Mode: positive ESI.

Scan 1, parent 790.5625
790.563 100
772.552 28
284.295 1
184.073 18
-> Best ion formula, uncertain: C42H81NO10P+. Eluted at 3.5 min.
Peak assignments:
m/z 790.563 precursor
m/z 772.552 C42H79NO9P+ (loss of H2O)
m/z 284.295 C18H38NO+
m/z 184.073 C5H15NO4P+

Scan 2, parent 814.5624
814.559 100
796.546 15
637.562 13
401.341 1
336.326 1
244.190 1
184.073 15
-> Ion C44H81NO10P+, likely [M+H]+ of C44H80NO10P; structure open. Likely class: Glycerophospholipids. Eluted at 3.8 min.
Peak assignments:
m/z 814.559 precursor
m/z 796.546 C44H79NO9P+ (loss of H2O)
m/z 401.341 C27H45O2+
m/z 336.326 C22H42NO+
m/z 244.190 C13H26NO3+
m/z 184.073 C5H15NO4P+
Ranked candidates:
CCC=CCC(O)C=CC1C2CC(OO2)C1CC=CCCCC(=O)OC(COCCCCCCCCCCCCCCCC)COP(=O)([O-])OCC[N+](C)(C)C as [M+H]+: 0.11
p-isopgf2-pc, CCCCCCCCCCCCCCCC(=O)OCC(COP(=O)([O-])OCC[N+](C)(C)C)OC(=O)CCCC=CCC1C(O)CC(O)C1C=CC(O)CCCCC as [M+H-H2O]+: 0.05
something else: 0.84

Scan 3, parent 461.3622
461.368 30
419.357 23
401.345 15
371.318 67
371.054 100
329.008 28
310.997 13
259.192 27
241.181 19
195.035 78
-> Best ion formula, uncertain: C29H49O4+. Another ion of the same compound would help confirm this. Some main peaks are unassigned, so the spectrum may be mixed. Eluted at 4.2 min.

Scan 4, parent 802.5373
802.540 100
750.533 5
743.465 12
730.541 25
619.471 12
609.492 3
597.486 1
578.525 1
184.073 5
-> Best ion formula, uncertain: C44H78NNaO8P+. Likely class: Glycerophospholipids. Eluted at 5.7 min.
Peak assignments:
m/z 802.540 precursor
m/z 743.465 C41H69NaO8P+ (loss of C3H9N)
m/z 730.541 C40H77NO8P+ (loss of C4HNa)

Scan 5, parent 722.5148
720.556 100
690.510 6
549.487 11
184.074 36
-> Best ion formula, uncertain: C41H73NO7P+. Some main peaks are unassigned, so the spectrum may be mixed. Eluted at 6.2 min.

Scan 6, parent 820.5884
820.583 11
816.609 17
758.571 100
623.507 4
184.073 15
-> Best ion formula, uncertain: C47H83NO8P+. A better scan would help confirm this. Eluted at 6.2 min.

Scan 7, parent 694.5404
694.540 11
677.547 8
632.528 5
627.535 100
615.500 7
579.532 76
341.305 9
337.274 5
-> Best ion formula, uncertain: C37H77NO8P+. Eluted at 6.9 min.

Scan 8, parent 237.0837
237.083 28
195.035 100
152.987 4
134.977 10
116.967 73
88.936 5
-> Reads as calcium adduct ion (CaC8H21O3S+). Eluted at 7.2 min.

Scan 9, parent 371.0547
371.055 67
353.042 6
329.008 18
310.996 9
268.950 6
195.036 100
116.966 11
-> Likely metal adduct ion. Eluted at 7.8 min.

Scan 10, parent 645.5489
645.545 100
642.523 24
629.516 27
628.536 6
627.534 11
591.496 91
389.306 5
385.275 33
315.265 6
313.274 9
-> Best ion formula, uncertain: C41H73O5+. Eluted at 7.9 min.
Peak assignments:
m/z 645.545 precursor
m/z 629.516 C40H69O5+ (loss of CH4)
m/z 627.534 C41H71O4+ (loss of H2O)
m/z 591.496 C37H67O5+ (loss of C4H6)
m/z 389.306 C25H41O3+
m/z 313.274 C19H37O3+

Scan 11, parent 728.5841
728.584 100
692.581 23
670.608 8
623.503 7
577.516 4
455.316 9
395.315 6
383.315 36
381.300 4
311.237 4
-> Ion C45H78NO6+, likely [M+NH4]+ of C45H74O6; structure open. Eluted at 8.4 min.
Peak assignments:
m/z 728.584 precursor
m/z 623.503 C41H67O4+
m/z 455.316 C29H43O4+
m/z 395.315 C24H43O4+
m/z 383.315 C23H43O4+
m/z 381.300 C23H41O4+
m/z 311.237 C22H31O+

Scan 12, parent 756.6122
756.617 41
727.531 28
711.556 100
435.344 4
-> Best ion formula, uncertain: C47H82NO6+. Eluted at 8.6 min.
Peak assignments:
m/z 756.617 precursor
m/z 711.556 C45H75O6+ (loss of C2H7N)

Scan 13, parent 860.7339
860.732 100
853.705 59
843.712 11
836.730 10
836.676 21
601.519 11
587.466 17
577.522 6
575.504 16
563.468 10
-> Best ion formula, uncertain: C53H98NO7+. Eluted at 9.2 min.

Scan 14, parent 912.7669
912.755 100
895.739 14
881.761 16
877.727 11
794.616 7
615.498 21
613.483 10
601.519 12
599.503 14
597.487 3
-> Best ion formula, uncertain: C57H102NO7+. Eluted at 9.3 min.
Peak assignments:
m/z 912.755 precursor
m/z 895.739 C57H99O7+ (loss of NH3)
m/z 877.727 C57H97O6+ (loss of H2O + NH3)
m/z 615.498 C39H67O5+
m/z 613.483 C39H65O5+
m/z 601.519 C39H69O4+
m/z 599.503 C39H67O4+
m/z 597.487 C39H65O4+

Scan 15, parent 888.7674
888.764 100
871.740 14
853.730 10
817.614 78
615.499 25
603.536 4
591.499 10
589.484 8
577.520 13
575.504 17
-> Ion formula C55H102NO7+; adduct and structure open. Eluted at 9.5 min.
Peak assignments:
m/z 888.764 precursor
m/z 871.740 C55H99O7+ (loss of NH3)
m/z 853.730 C55H97O6+ (loss of H2O + NH3)
m/z 615.499 C39H67O5+
m/z 603.536 C39H71O4+
m/z 591.499 C37H67O5+
m/z 589.484 C37H65O5+
m/z 577.520 C37H69O4+
m/z 575.504 C37H67O4+

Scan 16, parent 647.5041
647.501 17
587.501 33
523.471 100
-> Candidate ion formulas, none certain: C43H67O4+, score 0.47. Eluted at 10.1 min.

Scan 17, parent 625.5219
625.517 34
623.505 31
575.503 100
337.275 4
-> Likely inorganic or metal-containing ion. Eluted at 10.2 min.

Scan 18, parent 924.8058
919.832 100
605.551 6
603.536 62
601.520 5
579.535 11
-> Ion formula C59H106NO6+; adduct and structure open. Eluted at 10.5 min.

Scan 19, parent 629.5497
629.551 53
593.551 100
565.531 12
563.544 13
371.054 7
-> Best ion formula, uncertain: C41H73O4+. A better scan would help confirm this. Eluted at 10.7 min.

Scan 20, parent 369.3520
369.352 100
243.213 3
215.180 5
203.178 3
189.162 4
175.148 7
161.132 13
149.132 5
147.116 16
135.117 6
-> Ion formula C27H45+; adduct and structure open. May be an in-source fragment. Eluted at 10.7 min.
Peak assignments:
m/z 369.352 precursor
m/z 215.180 C16H23+
m/z 175.148 C13H19+
m/z 161.132 C12H17+
m/z 149.132 C11H17+
m/z 135.117 C10H15+

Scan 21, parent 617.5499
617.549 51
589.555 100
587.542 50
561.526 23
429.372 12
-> Candidate ion formulas, none certain: C40H73O4+, score 0.82. Top candidate: [M+H]+ of C40H72O4. Under C40H73O4+: assigned ions: 589.555 C39H73O3+, 587.542 C39H71O3+, 561.526 C37H69O3+, 429.372 C29H49O2+. Losses from the precursor: CO to 589.555. Eluted at 10.7 min.

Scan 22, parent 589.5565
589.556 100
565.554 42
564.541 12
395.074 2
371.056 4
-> Candidate ion formulas, none certain: C39H73O3+, score 0.19. Eluted at 10.9 min.

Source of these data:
Organism: Rattus norvegicus
Preparation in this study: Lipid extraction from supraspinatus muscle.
This injection: setting: right shoulder; time: 30 days after surgery; material: supraspinatus muscle; health: rotator cuff tear
Study: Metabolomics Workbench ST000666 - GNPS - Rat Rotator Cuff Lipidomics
